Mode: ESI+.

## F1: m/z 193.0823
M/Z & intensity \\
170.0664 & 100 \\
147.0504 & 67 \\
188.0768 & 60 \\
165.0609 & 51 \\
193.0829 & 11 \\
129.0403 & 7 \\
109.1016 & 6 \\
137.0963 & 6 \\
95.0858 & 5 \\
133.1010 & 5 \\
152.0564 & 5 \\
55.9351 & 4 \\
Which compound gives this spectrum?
Low-mass fragments fit 137.0963 C9H13O+, 109.1016 C8H13+, 95.0858 C7H11+. Retention time: 8.8 min.

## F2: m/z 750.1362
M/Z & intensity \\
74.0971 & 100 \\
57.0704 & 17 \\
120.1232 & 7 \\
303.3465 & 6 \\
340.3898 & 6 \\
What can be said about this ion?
Low-mass fragments fit 74.0971 C4H12N+, 57.0704 C4H9+. Tentative formulas, best first: C28H32NO23+ 0.36. Retention time: 9.0 min.

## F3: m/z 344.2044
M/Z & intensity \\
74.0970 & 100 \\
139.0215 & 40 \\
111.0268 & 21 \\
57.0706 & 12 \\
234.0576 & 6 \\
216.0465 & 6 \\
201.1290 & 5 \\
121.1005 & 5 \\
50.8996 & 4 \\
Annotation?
Tentative formulas, best first: C21H30NOS+ 0.86. If right, neutral C21H29NOS, [M+H]+. If C21H30NOS+: fragment formulas: 139.0215 C7H7OS+, 121.1005 C9H13+, 111.0268 C6H7S+, 74.0970 C4H12N+, 57.0706 C4H9+. Retention time: 9.2 min.

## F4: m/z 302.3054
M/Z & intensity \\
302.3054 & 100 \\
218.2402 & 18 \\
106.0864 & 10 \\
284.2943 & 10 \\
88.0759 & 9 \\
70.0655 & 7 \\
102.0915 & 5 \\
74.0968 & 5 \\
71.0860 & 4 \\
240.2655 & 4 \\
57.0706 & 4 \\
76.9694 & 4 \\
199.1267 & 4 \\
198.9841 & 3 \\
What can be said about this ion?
Ion formula C18H40NO2+; adduct and structure open. Retention time: 8.3 min.

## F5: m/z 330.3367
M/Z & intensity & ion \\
330.3365 & 100 & C20H44NO2+ (precursor) \\
294.2038 & 20 &  \\
88.0761 & 13 &  \\
106.0868 & 10 &  \\
312.3258 & 9 &  \\
70.0659 & 6 &  \\
57.0705 & 5 & C4H9+ \\
74.0969 & 4 &  \\
102.0918 & 3 &  \\
71.0861 & 3 & C5H11+ \\
98.9846 & 2 &  \\
225.0110 & 2 &  \\
279.1798 & 2 &  \\
303.3304 & 2 &  \\
Which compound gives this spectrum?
Ion formula C20H44NO2+; adduct and structure open. Likely class: Fatty Acyls. Retention time: 9.2 min.

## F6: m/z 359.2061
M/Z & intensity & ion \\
121.0649 & 100 & C8H9O+ \\
89.0602 & 50 & C4H9O2+ \\
93.0703 & 24 & C7H9+ \\
165.0910 & 18 & C10H13O2+ \\
133.0860 & 12 & C6H13O3+ \\
91.0547 & 7 & C7H7+ \\
147.0805 & 5 & C10H11O+ \\
103.0546 & 4 & C8H7+ \\
Identity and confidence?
Tentatively OCCOCCOCCOCCOCCOCCOc1ccccc1 (C18H30O7, [M+H]+). Likely class: Phenol ethers. Retention time: 10.0 min.
Possible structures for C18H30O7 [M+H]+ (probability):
  OCCOCCOCCOCCOCCOCCOc1ccccc1, p=0.68
  none of these, p=0.32

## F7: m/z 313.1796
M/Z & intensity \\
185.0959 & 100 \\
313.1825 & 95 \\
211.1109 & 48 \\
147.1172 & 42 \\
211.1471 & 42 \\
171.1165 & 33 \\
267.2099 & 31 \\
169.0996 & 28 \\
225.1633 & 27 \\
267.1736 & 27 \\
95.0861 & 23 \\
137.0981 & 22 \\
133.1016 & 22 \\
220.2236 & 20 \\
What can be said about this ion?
Ion formula C20H25O3+; adduct and structure open. Retention time: 9.7 min.

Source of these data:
Source given for the study: environmental samples
Mass spectrometer: Q Exactive
Run details: method: LC-MS/MS positive mode, Q Exactive; material: seawater dissolved organic matter (PPL extract); setting: shipboard incubation experiment
Dataset: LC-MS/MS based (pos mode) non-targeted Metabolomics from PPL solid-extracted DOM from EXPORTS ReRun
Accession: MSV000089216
